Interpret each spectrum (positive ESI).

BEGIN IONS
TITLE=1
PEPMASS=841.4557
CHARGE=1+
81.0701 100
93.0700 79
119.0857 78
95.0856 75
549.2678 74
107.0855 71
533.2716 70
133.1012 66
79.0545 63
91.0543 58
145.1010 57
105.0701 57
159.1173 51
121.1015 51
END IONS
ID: By mass alone: 159.1173 C12H15+, 145.1010 C11H13+, 133.1012 C10H13+, 121.1015 C9H13+, 119.0857 C9H11+, 107.0855 C8H11+, 105.0701 C8H9+, 95.0856 C7H11+, 93.0700 C7H9+, 91.0543 C7H7+, 81.0701 C6H9+, 79.0545 C6H7+. Retention 326 s.

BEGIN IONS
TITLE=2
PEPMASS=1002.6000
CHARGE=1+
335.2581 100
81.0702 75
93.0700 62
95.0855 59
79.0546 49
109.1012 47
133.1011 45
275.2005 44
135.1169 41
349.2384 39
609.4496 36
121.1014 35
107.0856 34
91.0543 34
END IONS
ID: By mass alone: 135.1169 C10H15+, 133.1011 C10H13+, 121.1014 C9H13+, 109.1012 C8H13+, 107.0856 C8H11+, 95.0855 C7H11+, 93.0700 C7H9+, 91.0543 C7H7+, 81.0702 C6H9+, 79.0546 C6H7+. Retention 328 s.

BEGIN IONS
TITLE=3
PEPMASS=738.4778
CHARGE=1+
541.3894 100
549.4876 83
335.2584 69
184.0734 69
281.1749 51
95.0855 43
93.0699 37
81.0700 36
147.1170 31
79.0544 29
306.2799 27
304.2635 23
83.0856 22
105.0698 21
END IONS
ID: Candidate ion formulas, none certain: C40H68NO11+ (100% of fragment height). By mass alone: 147.1170 C11H15+, 105.0698 C8H9+, 95.0855 C7H11+, 93.0699 C7H9+, 83.0856 C6H11+, 81.0700 C6H9+, 79.0544 C6H7+. Retention 336 s.

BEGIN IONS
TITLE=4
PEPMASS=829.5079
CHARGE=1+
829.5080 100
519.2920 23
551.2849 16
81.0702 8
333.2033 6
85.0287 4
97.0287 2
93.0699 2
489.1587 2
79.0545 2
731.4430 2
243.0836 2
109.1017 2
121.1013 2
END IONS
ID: By mass alone: 121.1013 C9H13+, 109.1017 C8H13+, 97.0287 C5H5O2+, 93.0699 C7H9+, 85.0287 C4H5O2+, 81.0702 C6H9+, 79.0545 C6H7+. Retention 338 s.

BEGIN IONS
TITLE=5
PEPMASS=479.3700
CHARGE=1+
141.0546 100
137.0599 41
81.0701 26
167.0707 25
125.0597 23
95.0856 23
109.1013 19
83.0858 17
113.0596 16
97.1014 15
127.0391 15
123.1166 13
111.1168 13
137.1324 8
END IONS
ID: By mass alone: 141.0546 C7H9O3+, 137.1324 C10H17+, 127.0391 C6H7O3+, 125.0597 C7H9O2+, 123.1166 C9H15+, 113.0596 C6H9O2+, 111.1168 C8H15+, 109.1013 C8H13+, 97.1014 C7H13+, 95.0856 C7H11+, 83.0858 C6H11+, 81.0701 C6H9+. Retention 341 s.

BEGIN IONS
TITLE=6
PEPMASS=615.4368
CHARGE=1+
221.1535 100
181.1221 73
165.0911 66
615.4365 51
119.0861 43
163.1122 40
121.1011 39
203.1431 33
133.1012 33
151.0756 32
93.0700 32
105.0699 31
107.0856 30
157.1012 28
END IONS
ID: By mass alone: 163.1122 C11H15O+, 157.1012 C12H13+, 133.1012 C10H13+, 121.1011 C9H13+, 119.0861 C9H11+, 107.0856 C8H11+, 105.0699 C8H9+, 93.0700 C7H9+. Retention 344 s.

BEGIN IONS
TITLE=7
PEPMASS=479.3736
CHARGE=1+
129.0546 100 C6H9O3+
127.0754 75 C7H11O2+
101.0598 43 C5H9O2+
85.1013 38 C6H13+
81.0701 26 C6H9+
163.1482 24 C12H19+
95.0856 22 C7H11+
149.1328 19 C11H17+
97.1013 18 C7H13+
83.0858 18 C6H11+
109.1012 17 C8H13+
135.1170 17 C10H15+
289.2888 16 C21H37+
177.1641 15 C13H21+
END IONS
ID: Best ion formula, uncertain: C29H51O5+. Retention 364 s.

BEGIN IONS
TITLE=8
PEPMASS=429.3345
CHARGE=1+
167.0703 100 C9H11O3+
165.0912 47 C10H13O2+
151.0758 19 C9H11O2+
83.0857 15 C6H11+
95.0856 10 C7H11+
207.1020 9 C12H15O3+
191.1064 9 C12H15O2+
97.1012 6 C7H13+
163.1124 6 C11H15O+
203.1069 6 C13H15O2+
111.1166 6 C8H15+
177.0910 5 C11H13O2+
123.1164 5 C9H15+
189.0912 5 C12H13O2+
END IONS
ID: Ion formula C28H45O3+; adduct and structure open. Class: Prenol lipids. A better scan would help confirm this. Retention 376 s.

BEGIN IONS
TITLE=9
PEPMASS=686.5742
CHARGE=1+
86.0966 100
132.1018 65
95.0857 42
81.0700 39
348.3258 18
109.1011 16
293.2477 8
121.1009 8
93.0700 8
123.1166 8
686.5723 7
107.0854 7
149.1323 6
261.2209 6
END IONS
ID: Candidate ion formulas, none certain: C43H76NO5+ (88% of fragment height). If C43H76NO5+: peaks explained: 348.3258 C23H42NO+, 293.2477 C19H33O2+, 261.2209 C18H29O+, 149.1323 C11H17+, 123.1166 C9H15+, 121.1009 C9H13+, 109.1011 C8H13+, 107.0854 C8H11+, 95.0857 C7H11+, 93.0700 C7H9+, 81.0700 C6H9+. Retention 389 s.

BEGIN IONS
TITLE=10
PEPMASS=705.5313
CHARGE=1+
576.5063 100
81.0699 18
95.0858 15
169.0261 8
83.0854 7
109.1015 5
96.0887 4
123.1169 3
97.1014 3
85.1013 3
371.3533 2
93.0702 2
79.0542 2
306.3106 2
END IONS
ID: By mass alone: 95.0858 C7H11+, 83.0854 C6H11+, 81.0699 C6H9+. Retention 391 s.

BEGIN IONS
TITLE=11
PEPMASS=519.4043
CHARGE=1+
203.0703 100 C12H11O3+
205.0863 57 C12H13O3+
469.3688 41 C31H49O3+ (loss of CH6O2)
165.0915 22 C10H13O2+
501.3951 21 C32H53O4+ (loss of H2O)
167.0705 15 C9H11O3+
177.0906 15 C11H13O2+
203.1069 14 C13H15O2+
235.0973 8 C13H15O4+
193.0872 7
217.0862 6 C13H13O3+
427.3594 6
175.0754 5 C11H11O2+
463.3257 4
END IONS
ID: C32H55O5+; most likely C32H54O5 as [M+H]+. No structure assigned. Retention 395 s.

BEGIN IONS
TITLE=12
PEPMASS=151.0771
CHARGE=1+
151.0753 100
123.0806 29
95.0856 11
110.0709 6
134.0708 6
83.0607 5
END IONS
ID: By mass alone: 123.0806 C8H11O+, 95.0856 C7H11+. Retention 404 s.

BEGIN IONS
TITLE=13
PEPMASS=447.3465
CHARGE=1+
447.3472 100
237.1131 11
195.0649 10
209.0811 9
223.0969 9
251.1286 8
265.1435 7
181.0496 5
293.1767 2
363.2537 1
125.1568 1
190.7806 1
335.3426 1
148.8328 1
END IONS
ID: Candidate ion formulas, none certain: C28H47O4+ (75% of fragment height). If C28H47O4+: fragments: 363.2537 C22H35O4+, 265.1435 C15H21O4+, 251.1286 C14H19O4+, 237.1131 C13H17O4+, 223.0969 C12H15O4+, 209.0811 C11H13O4+, 195.0649 C10H11O4+, 181.0496 C9H9O4+. Retention 427 s.

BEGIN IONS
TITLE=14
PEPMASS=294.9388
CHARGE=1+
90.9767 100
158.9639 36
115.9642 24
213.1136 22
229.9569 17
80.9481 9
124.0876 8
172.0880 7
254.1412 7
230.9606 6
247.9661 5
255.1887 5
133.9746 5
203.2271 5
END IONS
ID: Reads as inorganic or metal-containing ion. Retention 463 s.

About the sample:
Source: Cucumis melo
MS platform: q-exactive
Time: 45 days plant
Treatment: untreated seeds (control)
Material: leaf
Project: Bacterized plants 2 - control and 3610
